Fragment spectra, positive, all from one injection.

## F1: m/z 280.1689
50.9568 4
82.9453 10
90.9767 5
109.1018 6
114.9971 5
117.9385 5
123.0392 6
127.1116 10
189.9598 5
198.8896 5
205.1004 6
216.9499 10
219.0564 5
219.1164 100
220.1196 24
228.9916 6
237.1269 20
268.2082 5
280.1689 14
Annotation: Tentative composition C19H22NO+. Observed at 217 s.
Assigned peaks: 280.1689: precursor; 237.1269: C17H17O+ (C2H5N lost); 219.1164: C17H15+ (C2H7NO lost); 205.1004: C16H13+ (C3H9NO lost); 127.1116: C8H15O+ (C11H7N lost); 109.1018: C8H13+ (C11H9NO lost)

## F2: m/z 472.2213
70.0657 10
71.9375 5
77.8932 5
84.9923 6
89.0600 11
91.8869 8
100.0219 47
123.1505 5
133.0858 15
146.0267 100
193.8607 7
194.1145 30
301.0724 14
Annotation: Low-mass fragments fit 133.0858 C6H13O3+, 89.0600 C4H9O2+. Formula: undetermined. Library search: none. Observed at 142 s.

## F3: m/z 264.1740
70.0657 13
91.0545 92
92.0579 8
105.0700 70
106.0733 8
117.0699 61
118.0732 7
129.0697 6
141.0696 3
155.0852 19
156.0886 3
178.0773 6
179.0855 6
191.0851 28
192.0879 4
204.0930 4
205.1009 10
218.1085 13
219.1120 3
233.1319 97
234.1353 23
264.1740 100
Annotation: [M+H]+ of C19H21N, probably Nortriptyline, CNCCC=C1c2ccccc2CCc2ccccc21. Class: Dibenzocycloheptenes. Observed at 224 s.
Ranked candidates for C19H21N [M+H]+: Nortriptyline, CNCCC=C1c2ccccc2CCc2ccccc21: 0.74; none of these: 0.26
Assigned peaks: 264.1740: precursor; 233.1319: C18H17+ (CH5N lost); 218.1085: C17H14+•; 205.1009: C16H13+ (C3H9N lost); 191.0851: C15H11+ (C4H11N lost); 179.0855: C14H11+ (C5H11N lost); 155.0852: C12H11+ (C7H11N lost); 129.0697: C10H9+ (C9H13N lost); 117.0699: C9H9+ (C10H13N lost); 105.0700: C8H9+ (C11H13N lost); 91.0545: C7H7+ benzyl/tropylium; 70.0657: C4H8N+ (C15H14 lost)

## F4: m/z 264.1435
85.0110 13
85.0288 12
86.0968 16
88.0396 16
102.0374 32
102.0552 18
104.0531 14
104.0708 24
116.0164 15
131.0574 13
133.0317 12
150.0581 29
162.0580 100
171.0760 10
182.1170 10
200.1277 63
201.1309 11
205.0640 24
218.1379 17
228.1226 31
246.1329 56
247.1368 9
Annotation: Tentative composition C11H22NO6+. Observed at 24 s.
Assigned peaks: 246.1329: C11H20NO5+ (H2O lost); 228.1226: C11H18NO4+ (2 H2O lost); 218.1379: C10H20NO4+ (CH2O2 lost); 200.1277: C10H18NO3+ (CH2O2 + H2O lost); 182.1170: C10H16NO2+ (CH6O4 lost); 104.0708: C4H10NO2+ (C7H12O4 lost); 102.0552: C4H8NO2+ (C7H14O4 lost); 88.0396: C3H6NO2+ (C8H16O4 lost); 86.0968: C5H12N+ (C6H10O6 lost); 85.0288: C4H5O2+ (C7H17NO4 lost)

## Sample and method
Organism: Homo sapiens
Acquired on: Q Exactive
Study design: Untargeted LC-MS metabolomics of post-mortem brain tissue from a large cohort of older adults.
Run details: material: brain tissue
Project: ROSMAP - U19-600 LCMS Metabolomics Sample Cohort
